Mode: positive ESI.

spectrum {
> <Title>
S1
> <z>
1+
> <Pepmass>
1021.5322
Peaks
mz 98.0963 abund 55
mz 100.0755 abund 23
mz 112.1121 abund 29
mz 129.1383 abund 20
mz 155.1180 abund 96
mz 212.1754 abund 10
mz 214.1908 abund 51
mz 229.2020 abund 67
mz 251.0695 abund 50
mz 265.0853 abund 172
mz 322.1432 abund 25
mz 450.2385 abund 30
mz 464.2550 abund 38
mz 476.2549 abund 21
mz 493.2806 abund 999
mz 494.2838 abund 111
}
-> Small ions: 155.1180 C8H15N2O+, 98.0963 C6H12N+. It comes off at 1.9 min.

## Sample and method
Source given for the study: environmental samples
MS platform: Q Exactive
Preparation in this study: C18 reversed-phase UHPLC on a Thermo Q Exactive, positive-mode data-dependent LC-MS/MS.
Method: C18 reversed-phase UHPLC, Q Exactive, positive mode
Dataset: EMP 500 Metabolomics
Repository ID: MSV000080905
